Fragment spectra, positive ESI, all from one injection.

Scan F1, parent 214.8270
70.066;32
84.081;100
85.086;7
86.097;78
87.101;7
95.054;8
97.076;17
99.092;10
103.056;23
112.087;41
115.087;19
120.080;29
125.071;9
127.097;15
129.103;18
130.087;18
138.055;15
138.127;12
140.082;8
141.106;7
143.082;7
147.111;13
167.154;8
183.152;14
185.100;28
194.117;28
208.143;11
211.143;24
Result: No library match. Formula: undetermined. RT 184 s.

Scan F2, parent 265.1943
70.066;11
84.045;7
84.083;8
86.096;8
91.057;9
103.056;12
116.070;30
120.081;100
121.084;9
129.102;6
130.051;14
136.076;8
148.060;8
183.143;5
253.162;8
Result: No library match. Candidate ion formulas, none certain: C12H29N2O2S+, score 0.48. Fragments with one fitting formula: 86.096 C5H12N+. RT 186 s.

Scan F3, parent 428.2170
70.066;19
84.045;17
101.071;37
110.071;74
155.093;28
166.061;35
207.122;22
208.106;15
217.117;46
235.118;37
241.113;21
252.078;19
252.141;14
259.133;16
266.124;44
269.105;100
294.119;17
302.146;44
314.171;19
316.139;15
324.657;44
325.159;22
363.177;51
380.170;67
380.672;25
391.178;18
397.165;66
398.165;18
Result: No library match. Formula: undetermined. Fragments with one fitting formula: 110.071 C5H8N3+, 101.071 C4H9N2O+, 84.045 C4H6NO+, 70.066 C4H8N+. Possible markers: 110.071 (histidine immonium), 84.045 (glutamate or glutamine fragment), 70.066 (proline immonium). RT 187 s.

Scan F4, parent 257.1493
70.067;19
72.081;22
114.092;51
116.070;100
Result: [M+H]+ of C12H20N2O4; a weak lead is CC(=O)NC(C(=O)N1CCCC1C(=O)O)C(C)C or something close to it. Likely class: Carboxylic acids and derivatives. Estimated probability 0.51. RT 188 s.
Structure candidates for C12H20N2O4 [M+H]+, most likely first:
  51% CC(=O)NC(C(=O)N1CCCC1C(=O)O)C(C)C
  49% none of these
Peak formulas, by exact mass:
  m/z 116.070 C5H10NO2+
  m/z 114.092 C6H12NO+
  m/z 72.081 C4H10N+

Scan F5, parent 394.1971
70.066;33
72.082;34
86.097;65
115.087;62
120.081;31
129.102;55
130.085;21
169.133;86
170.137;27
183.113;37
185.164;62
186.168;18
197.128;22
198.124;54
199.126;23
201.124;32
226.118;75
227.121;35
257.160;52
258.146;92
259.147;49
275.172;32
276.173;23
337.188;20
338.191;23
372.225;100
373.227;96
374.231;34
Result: Ion formula C19H28N3O6+; adduct and structure open. Likely class: Polypeptides. A better scan would help confirm this. Estimated probability 0.98. RT 194 s.
Peak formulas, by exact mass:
  m/z 337.188 C18H27NO5+•
  m/z 276.173 C17H24O3+•
  m/z 226.118 C10H16N3O3+
  m/z 201.124 C9H17N2O3+
  m/z 198.124 C9H16N3O2+
  m/z 197.128 C10H17N2O2+
  m/z 185.164 C10H21N2O+
  m/z 183.113 C9H15N2O2+
  m/z 169.133 C9H17N2O+
  m/z 129.102 C6H13N2O+
  m/z 120.081 C8H10N+
  m/z 115.087 C5H11N2O+
  m/z 86.097 C5H12N+

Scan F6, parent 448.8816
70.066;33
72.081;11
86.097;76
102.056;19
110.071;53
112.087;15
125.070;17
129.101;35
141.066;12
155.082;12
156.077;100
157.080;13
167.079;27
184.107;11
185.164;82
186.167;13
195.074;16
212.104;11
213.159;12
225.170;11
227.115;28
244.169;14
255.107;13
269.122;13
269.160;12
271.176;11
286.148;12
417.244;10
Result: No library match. Formula: undetermined. Fragments with one fitting formula: 112.087 C5H10N3+, 102.056 C4H8NO2+, 86.097 C5H12N+, 72.081 C4H10N+. Possible markers: 86.097 (leucine or isoleucine immonium). RT 195 s.

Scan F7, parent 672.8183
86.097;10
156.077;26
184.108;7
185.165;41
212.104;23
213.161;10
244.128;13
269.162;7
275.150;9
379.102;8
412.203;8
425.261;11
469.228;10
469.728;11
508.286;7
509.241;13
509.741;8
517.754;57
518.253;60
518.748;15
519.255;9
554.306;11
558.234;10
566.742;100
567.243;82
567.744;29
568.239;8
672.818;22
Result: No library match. Formula: undetermined. Fragments with one fitting formula: 86.097 C5H12N+. RT 196 s.

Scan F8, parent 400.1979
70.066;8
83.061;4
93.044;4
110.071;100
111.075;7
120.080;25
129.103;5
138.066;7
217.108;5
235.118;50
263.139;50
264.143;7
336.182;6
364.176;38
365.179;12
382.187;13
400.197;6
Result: [M+H]+ of C20H25N5O4; a weak lead is NC(Cc1cnc[nH]1)C(=O)N1CCCC1C(=O)NC(Cc1ccccc1)C(=O)O or something close to it. Likely class: Polypeptides. Estimated probability 0.53. RT 198 s.
Structure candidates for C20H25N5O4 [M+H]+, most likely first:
  44% NC(Cc1cnc[nH]1)C(=O)N1CCCC1C(=O)NC(Cc1ccccc1)C(=O)O
  56% none of these
Peak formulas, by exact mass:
  m/z 400.197 C20H26N5O4+ precursor
  m/z 382.187 C20H24N5O3+ loss of H2O
  m/z 364.176 C20H22N5O2+ loss of 2 H2O
  m/z 336.182 C19H22N5O+ loss of CH2O2 + H2O
  m/z 263.139 C14H19N2O3+
  m/z 235.118 C11H15N4O2+
  m/z 217.108 C11H13N4O+
  m/z 138.066 C6H8N3O+
  m/z 129.103 C6H13N2O+
  m/z 120.080 C8H10N+
  m/z 110.071 C5H8N3+
  m/z 93.044 C5H5N2+
  m/z 83.061 C4H7N2+

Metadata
Source given for the study: food fermentation metagenome
Instrument: maXis
Preparation in this study: Standard ethanol extraction; C18 reversed-phase UHPLC on a Bruker maXis Impact, positive polarity LC-MS/MS.
Food category: Cheese_cow_soft_bloomy
Method: C18 RP-UHPLC, positive, maXis Impact
Material: bloomy cheese
Extract: ethanol
Data set: GFOP - Food - Plate7 cheese
